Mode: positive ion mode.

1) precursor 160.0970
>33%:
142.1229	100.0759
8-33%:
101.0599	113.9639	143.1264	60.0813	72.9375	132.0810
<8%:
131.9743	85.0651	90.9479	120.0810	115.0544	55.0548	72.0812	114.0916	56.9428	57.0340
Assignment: Precursor loses C2H4O2 to 100.0759. Ion C7H14NO3+, likely [M+H]+ of C7H13NO3; structure open. Retention time: 0.5 min.

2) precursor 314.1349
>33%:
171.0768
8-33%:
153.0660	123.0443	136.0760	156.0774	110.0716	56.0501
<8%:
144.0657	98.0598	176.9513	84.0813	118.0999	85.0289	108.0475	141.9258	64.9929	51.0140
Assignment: Best ion formula, uncertain: C13H20N3O6+. Another ion of the same compound would help confirm this. Confidence 0.59. Retention time: 0.8 min.

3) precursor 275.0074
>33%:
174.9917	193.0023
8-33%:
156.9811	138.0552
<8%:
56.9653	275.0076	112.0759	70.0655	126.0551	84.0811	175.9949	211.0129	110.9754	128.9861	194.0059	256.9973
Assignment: Reads as metal adduct ion. Confidence 0.89. Retention time: 0.4 min.

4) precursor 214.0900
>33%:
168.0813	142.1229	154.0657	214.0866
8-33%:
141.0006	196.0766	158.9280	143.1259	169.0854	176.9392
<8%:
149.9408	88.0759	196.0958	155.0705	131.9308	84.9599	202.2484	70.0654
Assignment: Best ion formula, uncertain: C10H16NO2S+. This scan alone may not settle the call. Retention time: 1.2 min.

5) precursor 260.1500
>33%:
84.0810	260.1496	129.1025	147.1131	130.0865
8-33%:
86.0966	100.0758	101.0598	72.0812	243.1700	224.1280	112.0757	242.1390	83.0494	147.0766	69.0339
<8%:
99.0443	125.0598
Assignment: Precursor loses 2 H2O to 224.1280. Best ion formula, uncertain: C12H22NO5+. This scan alone may not settle the call. Confidence 0.71. Retention time: 0.4 min.

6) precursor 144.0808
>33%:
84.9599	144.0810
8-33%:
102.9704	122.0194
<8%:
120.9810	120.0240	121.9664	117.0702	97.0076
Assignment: Best ion formula, uncertain: C10H10N+. Possibly formed in the source. Much of the strong signal is not assigned to this ion. Retention time: 0.9 min.

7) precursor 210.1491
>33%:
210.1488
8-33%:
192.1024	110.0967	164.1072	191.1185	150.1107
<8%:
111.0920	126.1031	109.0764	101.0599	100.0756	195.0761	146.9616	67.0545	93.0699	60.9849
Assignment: Precursor loses C2H6O to 164.1072. Fragments: 164.1072 C10H14NO+, 110.0967 C7H12N+, 101.0599 C5H9O2+, 100.0756 C5H10NO+. Best ion formula, uncertain: C12H20NO2+. Retention time: 1.0 min.

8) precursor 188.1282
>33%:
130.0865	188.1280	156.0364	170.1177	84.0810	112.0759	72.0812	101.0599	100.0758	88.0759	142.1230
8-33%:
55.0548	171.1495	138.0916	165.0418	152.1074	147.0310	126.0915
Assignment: Precursor loses H2O to 170.1177, 2 H2O to 152.1074, CH2O2 to 142.1230. Ion C9H18NO3+, likely [M+H]+ of C9H17NO3; structure open. Confidence 0.87. Retention time: 0.4 min.

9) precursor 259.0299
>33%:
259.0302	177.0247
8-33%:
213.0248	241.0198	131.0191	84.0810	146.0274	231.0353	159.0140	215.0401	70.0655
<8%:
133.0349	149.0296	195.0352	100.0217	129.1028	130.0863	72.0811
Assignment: Precursor loses H2O to 241.0198, CO to 231.0353, CO2 to 215.0401, CH2O2 to 213.0248. Tentative formulas, best first: C10H12ClN2O2S+ (79% of fragment height). The first would be C10H11ClN2O2S as [M+H]+. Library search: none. Retention time: 0.4 min.

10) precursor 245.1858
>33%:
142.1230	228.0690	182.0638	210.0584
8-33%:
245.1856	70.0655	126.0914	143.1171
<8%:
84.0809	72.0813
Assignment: Best ion formula, uncertain: C12H25N2O3+. Another ion of the same compound would help confirm this. Much of the strong signal is not assigned to this ion. Retention time: 0.9 min.

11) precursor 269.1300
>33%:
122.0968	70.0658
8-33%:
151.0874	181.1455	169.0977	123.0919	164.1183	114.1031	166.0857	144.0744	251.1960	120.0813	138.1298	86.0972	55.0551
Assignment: Fragments with one fitting formula: 151.0874 C8H11N2O+, 123.0919 C7H11N2+, 122.0968 C8H12N+, 120.0813 C8H10N+, 114.1031 C5H12N3+, 86.0972 C5H12N+, 70.0658 C4H8N+. Often a marker: 70.0658 (proline immonium); isomers are possible. No formula scored well. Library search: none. Retention time: 0.7 min.

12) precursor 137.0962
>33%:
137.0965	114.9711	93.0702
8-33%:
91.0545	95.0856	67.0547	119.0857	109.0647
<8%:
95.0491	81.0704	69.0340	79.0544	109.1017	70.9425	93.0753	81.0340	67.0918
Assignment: Precursor loses H2O to 119.0857, C2H4 to 109.0647, C2H2O to 95.0856, C2H6O to 91.0545. Composition C9H13O+; not identified further. Confidence 1.00. Retention time: 1.6 min.

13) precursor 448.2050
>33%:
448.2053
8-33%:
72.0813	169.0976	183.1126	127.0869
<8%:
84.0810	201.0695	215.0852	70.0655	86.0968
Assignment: Fragments with one fitting formula: 169.0976 C8H13N2O2+, 127.0869 C6H11N2O+, 86.0968 C5H12N+, 84.0810 C5H10N+, 72.0813 C4H10N+, 70.0655 C4H8N+. Often a marker: 86.0968 (leucine or isoleucine immonium), 84.0810 (lysine or pipecolate immonium), 70.0655 (proline immonium); isomers are possible. Tentative formulas, best first: C26H30N3O2S+ (100% of fragment height). The first would be C26H29N3O2S as [M+H]+. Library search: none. Retention time: 0.6 min.

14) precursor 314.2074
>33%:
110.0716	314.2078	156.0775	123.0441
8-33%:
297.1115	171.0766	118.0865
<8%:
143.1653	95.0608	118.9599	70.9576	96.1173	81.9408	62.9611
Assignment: Best ion formula, uncertain: C15H28N3O4+. Confidence 0.83. Retention time: 0.7 min.

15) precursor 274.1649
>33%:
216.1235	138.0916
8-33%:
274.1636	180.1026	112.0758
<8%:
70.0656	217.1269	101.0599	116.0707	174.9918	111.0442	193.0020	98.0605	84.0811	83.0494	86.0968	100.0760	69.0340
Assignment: Assigned ions: 216.1235 C10H18NO4+, 180.1026 C10H14NO2+, 138.0916 C8H12NO+. Best ion formula, uncertain: C13H24NO5+. Confidence 0.85. Retention time: 0.5 min.

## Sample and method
Organism: Rattus norvegicus
Mass spectrometer: Q Exactive
Preparation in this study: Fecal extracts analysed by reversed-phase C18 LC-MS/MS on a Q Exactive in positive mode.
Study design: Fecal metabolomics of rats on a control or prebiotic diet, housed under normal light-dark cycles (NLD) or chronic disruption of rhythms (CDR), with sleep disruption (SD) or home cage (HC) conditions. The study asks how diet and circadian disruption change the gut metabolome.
Material: feces
Treatment: prebiotic diet
Setting: chronic disruption of rhythms
Data set: ONR Primary - Rat - fecal
